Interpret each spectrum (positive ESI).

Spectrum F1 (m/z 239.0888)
[99.0445] 455 [C5H7O2+ (C5H9NaO3 lost)]
[123.0807] 591 [C8H11O+ (C2H5NaO4 lost)]
[137.0961] 440 [C9H13O+ (CH3NaO4 lost)]
[139.0755] 687 [C8H11O2+ (C2H5NaO3 lost)]
[161.0962] 538
[163.0754] 440 [C10H11O2+ (H5NaO3 lost)]
[179.1066] 789
[181.0858] 1013 [C10H13O3+ (H3NaO2 lost)]
[221.1171] 592
[239.0890] 10000 [C10H16NaO5+ (precursor)]
Result: Ion C10H16NaO5+, likely [M+Na]+ of C10H16O5; structure open. (p = 0.78). Observed at 270 s.

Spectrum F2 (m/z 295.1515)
[90.9772] 610
[123.0419] 132 [C5H8NaO2+ (C9H16O3 lost)]
[158.9642] 247
[195.0992] 107 [C9H16NaO3+ (C5H8O2 lost)]
[219.0997] 170 [C11H16NaO3+ (C3H8O2 lost)]
[237.0753] 122
[237.1098] 1577 [C11H18NaO4+ (C3H6O lost)]
[251.1246] 115
[277.1410] 249 [C14H22NaO4+ (H2O lost)]
[295.1510] 10000 [C14H24NaO5+ (precursor)]
Result: Best ion formula, uncertain: C14H24NaO5+. (p = 0.58). Observed at 271 s.

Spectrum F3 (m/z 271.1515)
[97.0653] 451 [C6H9O+ (C6H15NaO4 lost)]
[109.0650] 307 [C7H9O+ (C5H15NaO4 lost)]
[111.0807] 447 [C7H11O+ (C5H13NaO4 lost)]
[113.0599] 428 [C6H9O2+ (C6H15NaO3 lost)]
[123.0806] 515 [C8H11O+ (C4H13NaO4 lost)]
[137.0580] 323 [C6H10NaO2+ (C6H14O3 lost)]
[153.0910] 348 [C9H13O2+ (C3H11NaO3 lost)]
[171.0628] 928 [C6H12NaO4+ (C6H12O lost)]
[197.0785] 1016 [C8H14NaO4+ (C4H10O lost)]
[271.1519] 10000 [C12H24NaO5+ (precursor)]
Result: Ion C12H24NaO5+, likely [M+Na]+ of C12H24O5; structure open. A better scan would help confirm this. (p = 0.73). Observed at 271 s.

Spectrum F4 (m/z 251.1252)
[99.0809] 392 [C6H11O+ (C6H9NaO3 lost)]
[117.0913] 6958 [C6H13O2+ (C6H7NaO2 lost)]
[123.0419] 217
[135.1018] 237
[167.1074] 214
[175.1331] 1039 [C9H19O3+ (C3HNaO lost)]
[193.0837] 6265 [C9H14NaO3+ (C3H6O lost)]
[193.1420] 220
[233.1153] 505 [C12H18NaO3+ (H2O lost)]
[251.1255] 10000 [C12H20NaO4+ (precursor)]
Result: Ion C12H20NaO4+, likely [M+Na]+ of C12H20O4; structure open. (p = 0.82). Observed at 272 s.

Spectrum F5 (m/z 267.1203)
[109.0652] 782 [C7H9O+ (C5H11NaO4 lost)]
[123.0807] 1240 [C8H11O+ (C4H9NaO4 lost)]
[163.0734] 1425 [C8H12NaO2+ (C4H8O3 lost)]
[165.0909] 1027 [C10H13O2+ (C2H7NaO3 lost)]
[169.0472] 7690 [C6H10NaO4+ (C6H10O lost)]
[189.0922] 765 [C12H13O2+ (H7NaO3 lost)]
[207.1013] 901 [C12H15O3+ (H5NaO2 lost)]
[224.0941] 1422
[249.1112] 891 [C12H18NaO4+ (H2O lost)]
[267.1208] 10000 [C12H20NaO5+ (precursor)]
Result: Ion C12H20NaO5+, likely [M+Na]+ of C12H20O5; structure open. (p = 0.85). Observed at 274 s.

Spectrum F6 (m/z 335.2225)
[80.0551] 1461
[87.0447] 828 [C4H7O2+]
[89.0603] 10000
[102.0680] 1476
[124.0810] 842
[133.0861] 5898
[155.0994] 654
[177.1123] 1737
[199.1258] 699
[277.1050] 699
Result: Ion C20H31O4+, likely [M+H]+ of C20H30O4; structure open. (p = 0.77). Observed at 277 s.
Chance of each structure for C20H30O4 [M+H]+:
- Prostaglandin J2, CCCCCC(O)C=CC1C(=O)C=CC1CC=CCCCC(=O)O, p=0.28
- none of these, p=0.72

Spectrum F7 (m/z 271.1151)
[97.0653] 1185 [C6H9O+ (C5H11NaO5 lost)]
[111.0808] 1171 [C7H11O+ (C4H9NaO5 lost)]
[113.0600] 1199 [C6H9O2+ (C5H11NaO4 lost)]
[123.0808] 1594 [C8H11O+ (C3H9NaO5 lost)]
[137.0582] 1315 [C6H10NaO2+ (C5H10O4 lost)]
[139.0754] 814 [C8H11O2+ (C3H9NaO4 lost)]
[153.0911] 1049 [C9H13O2+ (C2H7NaO4 lost)]
[195.1020] 843 [C11H15O3+ (H5NaO3 lost)]
[197.0785] 4634 [C8H14NaO4+ (C3H6O2 lost)]
[271.1159] 10000 [C11H20NaO6+ (precursor)]
Result: Ion C11H20NaO6+, likely [M+Na]+ of C11H20O6; structure open. A better scan would help confirm this. (p = 0.73). Observed at 278 s.

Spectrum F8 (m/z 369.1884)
[123.0419] 1597 [C5H8NaO2+]
[181.0835] 2494 [C8H14NaO3+ (C9H16O4 lost)]
[183.0631] 471 [C7H12NaO4+ (C10H18O3 lost)]
[195.0998] 611 [C9H16NaO3+ (C8H14O4 lost)]
[223.0944] 456 [C10H16NaO4+ (C7H14O3 lost)]
[237.1096] 1698 [C11H18NaO4+ (C6H12O3 lost)]
[251.1253] 1077 [C12H20NaO4+ (C5H10O3 lost)]
[311.1468] 1361 [C14H24NaO6+ (C3H6O lost)]
[351.1790] 542 [C17H28NaO6+ (H2O lost)]
[369.1886] 10000 [C17H30NaO7+ (precursor)]
Result: Best ion formula, uncertain: C17H30NaO7+. (p = 0.60). Observed at 281 s.

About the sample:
MS platform: Q Exactive
Run type: blank
Method: positive mode
Title: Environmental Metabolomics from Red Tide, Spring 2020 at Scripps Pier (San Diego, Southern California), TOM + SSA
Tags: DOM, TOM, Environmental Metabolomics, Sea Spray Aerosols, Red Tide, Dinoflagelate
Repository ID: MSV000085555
